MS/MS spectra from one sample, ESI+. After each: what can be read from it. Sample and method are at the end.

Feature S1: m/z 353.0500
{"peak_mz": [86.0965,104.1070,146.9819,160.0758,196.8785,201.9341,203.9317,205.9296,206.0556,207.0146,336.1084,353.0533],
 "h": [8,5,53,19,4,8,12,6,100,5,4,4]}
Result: Small ions: 86.0965 C5H12N+. Tentative formulas, best first: C12H15N2NaO7P+, score 0.09. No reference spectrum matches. Eluted at 0.2 min.

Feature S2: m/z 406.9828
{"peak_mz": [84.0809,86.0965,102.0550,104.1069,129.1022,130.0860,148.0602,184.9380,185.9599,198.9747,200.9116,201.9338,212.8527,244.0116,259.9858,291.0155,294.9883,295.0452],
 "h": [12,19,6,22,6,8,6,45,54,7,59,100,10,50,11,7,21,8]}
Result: Small ions: 129.1022 C6H13N2O+, 104.1069 C5H14NO+, 102.0550 C4H8NO2+, 86.0965 C5H12N+, 84.0809 C5H10N+. No confident formula. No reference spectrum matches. Eluted at 0.3 min.

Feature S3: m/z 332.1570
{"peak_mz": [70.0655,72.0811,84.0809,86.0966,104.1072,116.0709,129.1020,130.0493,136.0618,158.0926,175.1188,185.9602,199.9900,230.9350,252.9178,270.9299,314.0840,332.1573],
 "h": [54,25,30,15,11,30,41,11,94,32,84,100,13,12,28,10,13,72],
 "label": ["C4H8N+","C4H10N+","C5H10N+","C5H12N+","C5H14NO+","C5H10NO2+","C6H13N2O+","C5H8NO3+","C5H6N5+","C6H12N3O2+","C6H15N4O2+","","","","","","","C12H22N5O6+ (precursor)"]}
Result: Ion C12H22N5O6+, likely [M+H]+ of C12H21N5O6; structure open. Estimated probability 0.91. Eluted at 0.3 min.

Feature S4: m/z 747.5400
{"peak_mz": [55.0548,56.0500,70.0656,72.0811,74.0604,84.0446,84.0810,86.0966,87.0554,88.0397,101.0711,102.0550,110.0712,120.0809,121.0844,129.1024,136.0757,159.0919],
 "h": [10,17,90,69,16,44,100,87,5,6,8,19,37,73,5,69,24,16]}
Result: Small ions: 159.0919 C10H11N2+, 136.0757 C8H10NO+, 129.1024 C6H13N2O+, 120.0809 C8H10N+, 110.0712 C5H8N3+, 102.0550 C4H8NO2+, 101.0711 C4H9N2O+, 88.0397 C3H6NO2+, 87.0554 C3H7N2O+, 86.0966 C5H12N+, 84.0810 C5H10N+, 84.0446 C4H6NO+, 74.0604 C3H8NO+, 72.0811 C4H10N+, 70.0656 C4H8N+, 56.0500 C3H6N+, 55.0548 C4H7+. No confident formula. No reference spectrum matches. Eluted at 3.9 min.

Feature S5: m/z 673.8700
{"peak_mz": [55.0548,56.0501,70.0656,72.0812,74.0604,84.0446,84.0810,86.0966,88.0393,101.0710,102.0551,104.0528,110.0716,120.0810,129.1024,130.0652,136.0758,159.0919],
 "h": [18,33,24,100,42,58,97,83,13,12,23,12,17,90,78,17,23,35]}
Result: Small ions: 159.0919 C10H11N2+, 136.0758 C8H10NO+, 130.0652 C9H8N+, 129.1024 C6H13N2O+, 120.0810 C8H10N+, 102.0551 C4H8NO2+, 101.0710 C4H9N2O+, 88.0393 C3H6NO2+, 86.0966 C5H12N+, 84.0810 C5H10N+, 84.0446 C4H6NO+, 74.0604 C3H8NO+, 72.0812 C4H10N+, 70.0656 C4H8N+, 56.0501 C3H6N+, 55.0548 C4H7+. No confident formula. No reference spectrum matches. Eluted at 4.0 min.

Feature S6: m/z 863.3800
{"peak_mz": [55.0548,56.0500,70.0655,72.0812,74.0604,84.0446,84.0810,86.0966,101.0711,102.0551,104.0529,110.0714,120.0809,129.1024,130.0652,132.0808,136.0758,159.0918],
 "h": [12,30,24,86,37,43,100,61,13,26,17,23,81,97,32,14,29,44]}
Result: Small ions: 159.0918 C10H11N2+, 136.0758 C8H10NO+, 132.0808 C9H10N+, 130.0652 C9H8N+, 129.1024 C6H13N2O+, 120.0809 C8H10N+, 110.0714 C5H8N3+, 102.0551 C4H8NO2+, 101.0711 C4H9N2O+, 86.0966 C5H12N+, 84.0810 C5H10N+, 84.0446 C4H6NO+, 74.0604 C3H8NO+, 72.0812 C4H10N+, 70.0655 C4H8N+, 56.0500 C3H6N+, 55.0548 C4H7+. No confident formula. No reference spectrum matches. Eluted at 4.0 min.

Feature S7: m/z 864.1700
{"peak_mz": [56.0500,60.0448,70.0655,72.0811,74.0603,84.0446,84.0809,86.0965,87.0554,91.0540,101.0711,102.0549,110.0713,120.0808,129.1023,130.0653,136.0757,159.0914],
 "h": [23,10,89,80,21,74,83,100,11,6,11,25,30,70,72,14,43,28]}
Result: Small ions: 159.0914 C10H11N2+, 136.0757 C8H10NO+, 130.0653 C9H8N+, 129.1023 C6H13N2O+, 120.0808 C8H10N+, 110.0713 C5H8N3+, 102.0549 C4H8NO2+, 101.0711 C4H9N2O+, 91.0540 C7H7+, 87.0554 C3H7N2O+, 86.0965 C5H12N+, 84.0809 C5H10N+, 84.0446 C4H6NO+, 74.0603 C3H8NO+, 72.0811 C4H10N+, 70.0655 C4H8N+, 60.0448 C2H6NO+, 56.0500 C3H6N+. No confident formula. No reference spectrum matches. Eluted at 4.3 min.

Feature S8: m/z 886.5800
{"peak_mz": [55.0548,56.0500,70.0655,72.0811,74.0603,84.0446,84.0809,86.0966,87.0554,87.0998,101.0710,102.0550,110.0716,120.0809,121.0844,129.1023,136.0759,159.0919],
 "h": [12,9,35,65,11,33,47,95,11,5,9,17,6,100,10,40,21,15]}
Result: Small ions: 159.0919 C10H11N2+, 136.0759 C8H10NO+, 129.1023 C6H13N2O+, 120.0809 C8H10N+, 102.0550 C4H8NO2+, 101.0710 C4H9N2O+, 87.0554 C3H7N2O+, 86.0966 C5H12N+, 84.0809 C5H10N+, 84.0446 C4H6NO+, 74.0603 C3H8NO+, 72.0811 C4H10N+, 70.0655 C4H8N+, 56.0500 C3H6N+, 55.0548 C4H7+. No confident formula. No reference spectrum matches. Eluted at 4.3 min.

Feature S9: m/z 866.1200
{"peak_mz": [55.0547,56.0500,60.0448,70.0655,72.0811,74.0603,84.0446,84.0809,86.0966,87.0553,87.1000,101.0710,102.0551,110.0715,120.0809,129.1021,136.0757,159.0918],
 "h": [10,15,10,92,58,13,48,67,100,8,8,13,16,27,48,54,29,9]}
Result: Small ions: 159.0918 C10H11N2+, 136.0757 C8H10NO+, 120.0809 C8H10N+, 110.0715 C5H8N3+, 102.0551 C4H8NO2+, 101.0710 C4H9N2O+, 87.0553 C3H7N2O+, 86.0966 C5H12N+, 84.0809 C5H10N+, 84.0446 C4H6NO+, 74.0603 C3H8NO+, 72.0811 C4H10N+, 70.0655 C4H8N+, 60.0448 C2H6NO+, 56.0500 C3H6N+, 55.0547 C4H7+. No confident formula. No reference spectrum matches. Eluted at 4.4 min.

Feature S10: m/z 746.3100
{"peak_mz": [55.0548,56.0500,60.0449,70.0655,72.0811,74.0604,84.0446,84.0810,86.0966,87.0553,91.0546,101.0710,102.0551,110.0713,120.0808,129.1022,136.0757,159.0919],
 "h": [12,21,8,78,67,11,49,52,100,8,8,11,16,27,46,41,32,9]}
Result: Small ions: 159.0919 C10H11N2+, 136.0757 C8H10NO+, 129.1022 C6H13N2O+, 120.0808 C8H10N+, 110.0713 C5H8N3+, 102.0551 C4H8NO2+, 101.0710 C4H9N2O+, 91.0546 C7H7+, 87.0553 C3H7N2O+, 86.0966 C5H12N+, 84.0810 C5H10N+, 84.0446 C4H6NO+, 74.0604 C3H8NO+, 72.0811 C4H10N+, 70.0655 C4H8N+, 60.0449 C2H6NO+, 56.0500 C3H6N+, 55.0548 C4H7+. No confident formula. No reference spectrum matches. Eluted at 4.7 min.

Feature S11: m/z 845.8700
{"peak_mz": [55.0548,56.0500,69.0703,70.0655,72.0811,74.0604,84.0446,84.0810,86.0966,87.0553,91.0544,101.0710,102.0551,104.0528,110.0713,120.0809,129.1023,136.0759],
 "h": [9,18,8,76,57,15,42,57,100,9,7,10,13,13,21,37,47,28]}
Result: Small ions: 136.0759 C8H10NO+, 129.1023 C6H13N2O+, 120.0809 C8H10N+, 110.0713 C5H8N3+, 102.0551 C4H8NO2+, 101.0710 C4H9N2O+, 91.0544 C7H7+, 87.0553 C3H7N2O+, 86.0966 C5H12N+, 84.0810 C5H10N+, 84.0446 C4H6NO+, 74.0604 C3H8NO+, 72.0811 C4H10N+, 70.0655 C4H8N+, 69.0703 C5H9+, 56.0500 C3H6N+, 55.0548 C4H7+. No confident formula. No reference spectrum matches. Eluted at 4.7 min.

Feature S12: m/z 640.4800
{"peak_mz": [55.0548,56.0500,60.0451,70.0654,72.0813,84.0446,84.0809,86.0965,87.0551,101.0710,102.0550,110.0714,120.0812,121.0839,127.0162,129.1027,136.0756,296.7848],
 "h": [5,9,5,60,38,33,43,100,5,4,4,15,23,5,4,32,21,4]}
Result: Small ions: 129.1027 C6H13N2O+, 120.0812 C8H10N+, 110.0714 C5H8N3+, 87.0551 C3H7N2O+, 86.0965 C5H12N+, 84.0809 C5H10N+, 84.0446 C4H6NO+, 72.0813 C4H10N+, 70.0654 C4H8N+, 56.0500 C3H6N+, 55.0548 C4H7+. Tentative formulas, best first: C37H62N5O4+, score 0.10. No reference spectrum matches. Eluted at 4.7 min.

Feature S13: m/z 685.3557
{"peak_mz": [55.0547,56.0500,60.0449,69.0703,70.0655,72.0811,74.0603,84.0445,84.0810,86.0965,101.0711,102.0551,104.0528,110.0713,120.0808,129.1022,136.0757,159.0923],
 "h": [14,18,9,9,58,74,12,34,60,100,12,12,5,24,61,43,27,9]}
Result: Small ions: 159.0923 C10H11N2+, 136.0757 C8H10NO+, 129.1022 C6H13N2O+, 120.0808 C8H10N+, 110.0713 C5H8N3+, 102.0551 C4H8NO2+, 101.0711 C4H9N2O+, 86.0965 C5H12N+, 84.0810 C5H10N+, 84.0445 C4H6NO+, 74.0603 C3H8NO+, 72.0811 C4H10N+, 70.0655 C4H8N+, 69.0703 C5H9+, 60.0449 C2H6NO+, 56.0500 C3H6N+, 55.0547 C4H7+. No confident formula. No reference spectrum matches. Eluted at 4.7 min.

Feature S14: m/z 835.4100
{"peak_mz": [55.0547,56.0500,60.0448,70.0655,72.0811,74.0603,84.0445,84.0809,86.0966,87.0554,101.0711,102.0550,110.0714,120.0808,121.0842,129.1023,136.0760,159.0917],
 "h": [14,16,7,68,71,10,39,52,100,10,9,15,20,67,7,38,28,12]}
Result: Small ions: 159.0917 C10H11N2+, 136.0760 C8H10NO+, 129.1023 C6H13N2O+, 120.0808 C8H10N+, 110.0714 C5H8N3+, 102.0550 C4H8NO2+, 101.0711 C4H9N2O+, 87.0554 C3H7N2O+, 86.0966 C5H12N+, 84.0809 C5H10N+, 84.0445 C4H6NO+, 74.0603 C3H8NO+, 72.0811 C4H10N+, 70.0655 C4H8N+, 60.0448 C2H6NO+, 56.0500 C3H6N+, 55.0547 C4H7+. No confident formula. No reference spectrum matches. Eluted at 5.0 min.

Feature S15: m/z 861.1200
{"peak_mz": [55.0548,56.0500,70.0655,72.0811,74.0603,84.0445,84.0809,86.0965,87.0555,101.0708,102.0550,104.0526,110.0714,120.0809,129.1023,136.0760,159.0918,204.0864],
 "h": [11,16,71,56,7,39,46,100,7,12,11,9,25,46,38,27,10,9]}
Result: Small ions: 159.0918 C10H11N2+, 136.0760 C8H10NO+, 129.1023 C6H13N2O+, 120.0809 C8H10N+, 110.0714 C5H8N3+, 102.0550 C4H8NO2+, 101.0708 C4H9N2O+, 87.0555 C3H7N2O+, 86.0965 C5H12N+, 84.0809 C5H10N+, 84.0445 C4H6NO+, 74.0603 C3H8NO+, 72.0811 C4H10N+, 70.0655 C4H8N+, 56.0500 C3H6N+, 55.0548 C4H7+. No confident formula. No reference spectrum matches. Eluted at 5.0 min.

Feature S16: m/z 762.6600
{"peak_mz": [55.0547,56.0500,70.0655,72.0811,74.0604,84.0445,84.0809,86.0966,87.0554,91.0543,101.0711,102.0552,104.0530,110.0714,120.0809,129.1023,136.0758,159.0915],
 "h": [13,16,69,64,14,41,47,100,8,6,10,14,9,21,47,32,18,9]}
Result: Small ions: 159.0915 C10H11N2+, 136.0758 C8H10NO+, 129.1023 C6H13N2O+, 120.0809 C8H10N+, 110.0714 C5H8N3+, 102.0552 C4H8NO2+, 101.0711 C4H9N2O+, 91.0543 C7H7+, 87.0554 C3H7N2O+, 86.0966 C5H12N+, 84.0809 C5H10N+, 84.0445 C4H6NO+, 74.0604 C3H8NO+, 72.0811 C4H10N+, 70.0655 C4H8N+, 56.0500 C3H6N+, 55.0547 C4H7+. No confident formula. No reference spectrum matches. Eluted at 5.1 min.

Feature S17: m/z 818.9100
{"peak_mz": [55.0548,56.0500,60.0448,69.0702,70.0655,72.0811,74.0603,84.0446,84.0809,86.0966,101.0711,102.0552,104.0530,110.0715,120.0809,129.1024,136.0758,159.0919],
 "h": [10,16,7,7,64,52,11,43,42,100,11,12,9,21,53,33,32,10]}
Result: Small ions: 159.0919 C10H11N2+, 136.0758 C8H10NO+, 129.1024 C6H13N2O+, 120.0809 C8H10N+, 110.0715 C5H8N3+, 102.0552 C4H8NO2+, 101.0711 C4H9N2O+, 86.0966 C5H12N+, 84.0809 C5H10N+, 84.0446 C4H6NO+, 74.0603 C3H8NO+, 72.0811 C4H10N+, 70.0655 C4H8N+, 69.0702 C5H9+, 60.0448 C2H6NO+, 56.0500 C3H6N+, 55.0548 C4H7+. No confident formula. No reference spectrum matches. Eluted at 5.3 min.

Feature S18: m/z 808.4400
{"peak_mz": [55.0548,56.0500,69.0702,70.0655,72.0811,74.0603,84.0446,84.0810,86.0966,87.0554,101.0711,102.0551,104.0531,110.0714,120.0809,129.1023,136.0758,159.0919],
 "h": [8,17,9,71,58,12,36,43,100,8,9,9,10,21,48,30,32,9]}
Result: Small ions: 159.0919 C10H11N2+, 136.0758 C8H10NO+, 129.1023 C6H13N2O+, 120.0809 C8H10N+, 110.0714 C5H8N3+, 102.0551 C4H8NO2+, 101.0711 C4H9N2O+, 87.0554 C3H7N2O+, 86.0966 C5H12N+, 84.0810 C5H10N+, 84.0446 C4H6NO+, 74.0603 C3H8NO+, 72.0811 C4H10N+, 70.0655 C4H8N+, 69.0702 C5H9+, 56.0500 C3H6N+, 55.0548 C4H7+. No confident formula. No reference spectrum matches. Eluted at 5.4 min.

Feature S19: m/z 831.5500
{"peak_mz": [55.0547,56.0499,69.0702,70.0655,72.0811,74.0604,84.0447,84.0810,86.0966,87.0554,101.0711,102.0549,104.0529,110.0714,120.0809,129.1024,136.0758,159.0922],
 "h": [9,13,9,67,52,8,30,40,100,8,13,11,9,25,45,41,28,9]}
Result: Small ions: 159.0922 C10H11N2+, 136.0758 C8H10NO+, 129.1024 C6H13N2O+, 120.0809 C8H10N+, 110.0714 C5H8N3+, 102.0549 C4H8NO2+, 101.0711 C4H9N2O+, 87.0554 C3H7N2O+, 86.0966 C5H12N+, 84.0810 C5H10N+, 84.0447 C4H6NO+, 74.0604 C3H8NO+, 72.0811 C4H10N+, 70.0655 C4H8N+, 69.0702 C5H9+, 56.0499 C3H6N+, 55.0547 C4H7+. No confident formula. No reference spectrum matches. Eluted at 5.5 min.

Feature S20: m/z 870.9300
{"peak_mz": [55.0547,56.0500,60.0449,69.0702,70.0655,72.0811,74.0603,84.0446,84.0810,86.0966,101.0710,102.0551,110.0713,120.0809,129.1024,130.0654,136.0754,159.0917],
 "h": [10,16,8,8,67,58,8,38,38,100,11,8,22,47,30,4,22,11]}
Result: Small ions: 159.0917 C10H11N2+, 129.1024 C6H13N2O+, 120.0809 C8H10N+, 110.0713 C5H8N3+, 102.0551 C4H8NO2+, 101.0710 C4H9N2O+, 86.0966 C5H12N+, 84.0810 C5H10N+, 84.0446 C4H6NO+, 74.0603 C3H8NO+, 72.0811 C4H10N+, 70.0655 C4H8N+, 69.0702 C5H9+, 60.0449 C2H6NO+, 56.0500 C3H6N+, 55.0547 C4H7+. No confident formula. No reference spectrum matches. Eluted at 5.5 min.

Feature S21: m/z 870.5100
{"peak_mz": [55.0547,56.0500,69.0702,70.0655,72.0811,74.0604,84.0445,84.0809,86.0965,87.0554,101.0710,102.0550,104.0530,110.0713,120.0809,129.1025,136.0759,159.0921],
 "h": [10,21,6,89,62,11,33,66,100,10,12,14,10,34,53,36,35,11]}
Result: Small ions: 159.0921 C10H11N2+, 136.0759 C8H10NO+, 129.1025 C6H13N2O+, 120.0809 C8H10N+, 110.0713 C5H8N3+, 102.0550 C4H8NO2+, 101.0710 C4H9N2O+, 87.0554 C3H7N2O+, 86.0965 C5H12N+, 84.0809 C5H10N+, 84.0445 C4H6NO+, 74.0604 C3H8NO+, 72.0811 C4H10N+, 70.0655 C4H8N+, 69.0702 C5H9+, 56.0500 C3H6N+, 55.0547 C4H7+. No confident formula. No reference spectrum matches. Eluted at 5.5 min.

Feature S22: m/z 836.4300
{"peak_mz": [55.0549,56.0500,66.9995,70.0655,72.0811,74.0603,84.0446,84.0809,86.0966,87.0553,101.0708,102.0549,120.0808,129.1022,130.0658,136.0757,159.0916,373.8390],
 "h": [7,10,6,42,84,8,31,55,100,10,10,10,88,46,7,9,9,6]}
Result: Small ions: 159.0916 C10H11N2+, 136.0757 C8H10NO+, 130.0658 C9H8N+, 129.1022 C6H13N2O+, 120.0808 C8H10N+, 102.0549 C4H8NO2+, 101.0708 C4H9N2O+, 87.0553 C3H7N2O+, 86.0966 C5H12N+, 84.0809 C5H10N+, 84.0446 C4H6NO+, 74.0603 C3H8NO+, 72.0811 C4H10N+, 70.0655 C4H8N+, 56.0500 C3H6N+, 55.0549 C4H7+. No confident formula. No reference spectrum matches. Eluted at 6.5 min.

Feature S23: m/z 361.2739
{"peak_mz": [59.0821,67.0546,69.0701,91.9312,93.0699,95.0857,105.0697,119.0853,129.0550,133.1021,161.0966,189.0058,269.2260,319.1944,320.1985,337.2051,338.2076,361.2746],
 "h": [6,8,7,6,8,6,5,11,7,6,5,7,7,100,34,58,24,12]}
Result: Small ions: 129.0550 C6H9O3+, 119.0853 C9H11+, 105.0697 C8H9+, 95.0857 C7H11+, 93.0699 C7H9+, 69.0701 C5H9+, 67.0546 C5H7+. No confident formula. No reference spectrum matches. Eluted at 7.8 min.

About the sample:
Organism: Mus musculus
Instrument: Q Exactive
Study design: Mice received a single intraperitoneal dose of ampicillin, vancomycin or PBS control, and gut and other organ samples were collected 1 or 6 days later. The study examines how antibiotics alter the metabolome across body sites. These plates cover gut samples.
Extract: methanol-water (1:1)
Method: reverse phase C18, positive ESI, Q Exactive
Material: duodenum
Study: ABX 3D Mouse Plates 1-16
